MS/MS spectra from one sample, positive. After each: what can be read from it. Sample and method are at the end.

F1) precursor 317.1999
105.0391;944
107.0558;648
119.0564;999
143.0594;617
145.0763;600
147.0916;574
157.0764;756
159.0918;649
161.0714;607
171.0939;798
Small ions: 157.0764 C10H9N2+, 145.0763 C9H9N2+. Retention 0.7 min.

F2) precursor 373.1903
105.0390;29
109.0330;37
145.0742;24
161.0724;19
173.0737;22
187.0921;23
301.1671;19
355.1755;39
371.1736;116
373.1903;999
Unknown. Retention 0.7 min.

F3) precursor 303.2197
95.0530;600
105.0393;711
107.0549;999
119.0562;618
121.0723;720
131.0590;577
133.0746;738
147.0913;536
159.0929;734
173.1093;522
Not annotated. Retention 0.7 min.

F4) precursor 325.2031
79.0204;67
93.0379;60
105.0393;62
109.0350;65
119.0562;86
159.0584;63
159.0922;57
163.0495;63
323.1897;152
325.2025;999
Unassigned. Retention 0.7 min.

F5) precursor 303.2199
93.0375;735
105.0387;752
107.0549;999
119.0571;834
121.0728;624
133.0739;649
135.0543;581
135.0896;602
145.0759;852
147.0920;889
Not annotated. Retention 0.7 min.

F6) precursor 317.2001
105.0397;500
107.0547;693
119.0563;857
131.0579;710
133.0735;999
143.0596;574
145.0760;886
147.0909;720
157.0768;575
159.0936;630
Small ions: 145.0760 C9H9N2+. Retention 0.8 min.

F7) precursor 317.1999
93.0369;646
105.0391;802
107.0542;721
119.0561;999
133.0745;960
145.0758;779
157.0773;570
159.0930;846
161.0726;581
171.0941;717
Small ions: 145.0758 C9H9N2+. Retention 0.8 min.

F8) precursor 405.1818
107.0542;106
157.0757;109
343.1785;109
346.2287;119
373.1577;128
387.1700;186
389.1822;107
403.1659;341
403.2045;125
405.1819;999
Tentative composition C24H25N2O4+. Retention 0.8 min.

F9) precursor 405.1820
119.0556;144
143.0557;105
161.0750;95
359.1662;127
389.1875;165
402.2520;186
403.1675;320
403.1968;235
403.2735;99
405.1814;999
Tentative composition C24H25N2O4+. A better scan would help confirm this. Retention 0.9 min.

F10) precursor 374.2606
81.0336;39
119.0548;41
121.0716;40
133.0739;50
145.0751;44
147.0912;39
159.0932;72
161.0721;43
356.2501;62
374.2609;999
Losses from the precursor: H2O to 356.2501. Small ions: 81.0336 C5H5O+. Retention 1.0 min.

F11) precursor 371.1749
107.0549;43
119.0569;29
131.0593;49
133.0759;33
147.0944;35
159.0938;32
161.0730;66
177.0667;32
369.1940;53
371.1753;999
Not annotated. Retention 1.0 min.

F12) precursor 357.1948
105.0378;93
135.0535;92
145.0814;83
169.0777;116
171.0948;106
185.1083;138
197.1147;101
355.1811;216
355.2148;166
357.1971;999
No annotation. Retention 1.1 min.

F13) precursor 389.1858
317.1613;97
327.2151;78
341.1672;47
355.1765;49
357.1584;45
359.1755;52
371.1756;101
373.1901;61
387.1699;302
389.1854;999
Losses from the precursor: H2O to 371.1756, CH2O to 359.1755, CH4O to 357.1584. Candidate ion formulas, none certain: C16H29N4O5S+, score 0.09. Retention 1.1 min.

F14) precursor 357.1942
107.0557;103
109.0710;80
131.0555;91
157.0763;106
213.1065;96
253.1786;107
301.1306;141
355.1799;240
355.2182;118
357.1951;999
Losses from the precursor: C4H8 to 301.1306. Small ions: 157.0763 C10H9N2+. Retention 1.1 min.

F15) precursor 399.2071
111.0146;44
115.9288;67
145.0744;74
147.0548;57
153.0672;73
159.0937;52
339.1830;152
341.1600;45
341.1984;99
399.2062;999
Unknown. Retention 1.1 min.

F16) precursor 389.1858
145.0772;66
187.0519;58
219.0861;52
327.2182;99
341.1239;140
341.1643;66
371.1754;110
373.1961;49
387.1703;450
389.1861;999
Losses from the precursor: H2O to 371.1754. Retention 1.1 min.

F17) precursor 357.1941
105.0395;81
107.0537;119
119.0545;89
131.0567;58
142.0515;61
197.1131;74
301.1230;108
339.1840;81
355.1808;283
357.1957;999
Losses from the precursor: H2O to 339.1840. Retention 1.2 min.

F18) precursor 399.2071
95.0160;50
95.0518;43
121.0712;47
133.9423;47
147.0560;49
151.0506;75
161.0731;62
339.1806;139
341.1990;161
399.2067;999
Unknown. Retention 1.2 min.

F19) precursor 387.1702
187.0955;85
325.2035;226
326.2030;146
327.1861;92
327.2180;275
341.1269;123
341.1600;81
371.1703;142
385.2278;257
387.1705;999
Losses from the precursor: C2H6O to 341.1269. Retention 1.2 min.

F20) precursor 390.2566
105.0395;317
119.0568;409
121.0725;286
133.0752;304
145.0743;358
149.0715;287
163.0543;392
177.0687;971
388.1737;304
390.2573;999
Unknown. Retention 1.2 min.

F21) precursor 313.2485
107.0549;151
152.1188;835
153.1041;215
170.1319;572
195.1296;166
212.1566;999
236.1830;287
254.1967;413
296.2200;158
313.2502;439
Unassigned. Retention 1.2 min.

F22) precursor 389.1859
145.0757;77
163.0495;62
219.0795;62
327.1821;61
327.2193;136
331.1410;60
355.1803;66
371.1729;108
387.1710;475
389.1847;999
Small ions: 145.0757 C9H9N2+. Candidate ion formulas, none certain: C16H29N4O5S+, score 0.16. Retention 1.2 min.

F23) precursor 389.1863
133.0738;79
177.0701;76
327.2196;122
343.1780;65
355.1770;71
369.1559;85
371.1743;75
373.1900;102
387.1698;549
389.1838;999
Losses from the precursor: H2O to 371.1743. Retention 1.3 min.

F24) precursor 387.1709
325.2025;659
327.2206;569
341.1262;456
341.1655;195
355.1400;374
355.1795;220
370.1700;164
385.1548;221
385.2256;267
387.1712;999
Losses from the precursor: CH2O2 to 341.1655. Retention 1.3 min.

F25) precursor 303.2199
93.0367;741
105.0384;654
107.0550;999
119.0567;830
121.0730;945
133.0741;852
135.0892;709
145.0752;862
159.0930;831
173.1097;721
Not annotated. Retention 1.3 min.

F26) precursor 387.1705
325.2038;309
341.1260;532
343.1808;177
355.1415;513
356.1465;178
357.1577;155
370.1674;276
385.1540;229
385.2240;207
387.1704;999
Tentative composition C24H23N2O3+. Another ion of the same compound would help confirm this. Retention 1.3 min.

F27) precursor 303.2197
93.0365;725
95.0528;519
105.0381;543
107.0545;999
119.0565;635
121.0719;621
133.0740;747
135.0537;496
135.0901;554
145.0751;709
No confident match or formula. Retention 1.3 min.

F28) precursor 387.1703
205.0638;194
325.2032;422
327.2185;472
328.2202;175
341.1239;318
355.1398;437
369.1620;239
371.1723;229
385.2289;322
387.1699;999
Not annotated. Retention 1.4 min.

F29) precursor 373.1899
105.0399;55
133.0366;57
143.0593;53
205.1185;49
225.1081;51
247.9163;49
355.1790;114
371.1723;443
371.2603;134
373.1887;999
Losses from the precursor: H2O to 355.1790. Retention 1.4 min.

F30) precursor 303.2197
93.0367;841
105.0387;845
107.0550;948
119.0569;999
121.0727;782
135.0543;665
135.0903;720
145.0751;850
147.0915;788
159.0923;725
Unknown. Retention 1.4 min.

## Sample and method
Species: Sarcophyton glaucum
Instrument: maXis
Preparation in this study: Dried coral extracted with dichloromethane-methanol (1:1); reverse-phase C18 LC, ESI positive mode on a Bruker maXis QTOF.
Material: soft coral, dried
Method: C18 reverse phase, ESI positive, maXis
Setting: marine, 5-30 m depth
Extract: dichloromethane-methanol (1:1)
Data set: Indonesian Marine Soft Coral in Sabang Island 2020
